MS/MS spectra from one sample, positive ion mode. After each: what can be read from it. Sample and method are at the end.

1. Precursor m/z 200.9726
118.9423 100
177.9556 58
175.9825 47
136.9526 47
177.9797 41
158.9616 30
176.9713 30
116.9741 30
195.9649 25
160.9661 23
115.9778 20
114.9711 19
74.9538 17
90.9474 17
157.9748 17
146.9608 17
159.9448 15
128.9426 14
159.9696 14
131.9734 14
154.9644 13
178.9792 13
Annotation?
Likely inorganic or metal-containing ion. (p = 0.80). Elutes at 899 s.

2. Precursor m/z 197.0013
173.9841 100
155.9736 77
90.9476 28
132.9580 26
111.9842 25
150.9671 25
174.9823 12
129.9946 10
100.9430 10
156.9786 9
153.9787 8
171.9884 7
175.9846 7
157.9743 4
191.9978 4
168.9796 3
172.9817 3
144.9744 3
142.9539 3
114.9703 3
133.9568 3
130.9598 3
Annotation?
Likely inorganic or metal-containing ion. (p = 0.80). Elutes at 901 s.

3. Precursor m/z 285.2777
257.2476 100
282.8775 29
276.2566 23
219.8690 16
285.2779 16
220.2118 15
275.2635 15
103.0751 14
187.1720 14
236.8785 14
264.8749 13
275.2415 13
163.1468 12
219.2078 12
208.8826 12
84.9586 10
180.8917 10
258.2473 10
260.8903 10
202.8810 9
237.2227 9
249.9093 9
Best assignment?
Likely ethyl hexadecanoate, CCCCCCCCCCCCCCCC(=O)OCC or a close isomer (C18H36O2, [M+H]+). Some main peaks are unassigned, so the spectrum may be mixed. Elutes at 900 s.

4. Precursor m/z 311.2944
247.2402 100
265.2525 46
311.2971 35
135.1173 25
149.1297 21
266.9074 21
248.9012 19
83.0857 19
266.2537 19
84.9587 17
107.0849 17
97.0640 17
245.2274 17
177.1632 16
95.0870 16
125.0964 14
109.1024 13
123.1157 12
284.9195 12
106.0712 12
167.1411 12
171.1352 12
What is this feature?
Ion C20H39O2+, likely [M+H]+ of C20H38O2; structure open. (p = 0.79). Elutes at 900 s.
Assigned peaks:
- 311.2971 C20H39O2+ precursor
- 265.2525 C18H33O+ loss of C2H6O
- 247.2402 C18H31+ loss of C2H8O2
- 245.2274 C18H29+ loss of C2H10O2
- 135.1173 C10H15+
- 125.0964 C8H13O+
- 123.1157 C9H15+
- 107.0849 C8H11+
- 97.0640 C6H9O+
- 83.0857 C6H11+

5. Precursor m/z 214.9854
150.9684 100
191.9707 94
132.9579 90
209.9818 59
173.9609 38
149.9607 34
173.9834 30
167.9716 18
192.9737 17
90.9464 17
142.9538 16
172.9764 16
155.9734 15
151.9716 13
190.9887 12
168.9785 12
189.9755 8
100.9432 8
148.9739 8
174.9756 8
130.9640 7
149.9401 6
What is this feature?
Likely inorganic or metal-containing ion. (p = 0.80). Elutes at 901 s.

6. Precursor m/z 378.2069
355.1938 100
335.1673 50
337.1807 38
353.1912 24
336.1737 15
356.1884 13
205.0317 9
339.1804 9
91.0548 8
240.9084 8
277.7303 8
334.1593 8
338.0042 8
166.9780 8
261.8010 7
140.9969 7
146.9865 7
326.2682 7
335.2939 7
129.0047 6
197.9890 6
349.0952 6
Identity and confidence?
By mass alone: 91.0548 C7H7+. Elutes at 899 s.

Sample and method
Sample origin: Mus musculus
Mass spectrometer: maXis
Sample metadata: strain: C57Bl/6; material: feces; genotype: wild type; health: NASH, obesity, HCC; extract: ethanol-water (9:1); method: reverse phase C18, ESI positive, maXis Impact HD; treatment: high-fat diet; antibiotics: none; time: 11 months
Dataset: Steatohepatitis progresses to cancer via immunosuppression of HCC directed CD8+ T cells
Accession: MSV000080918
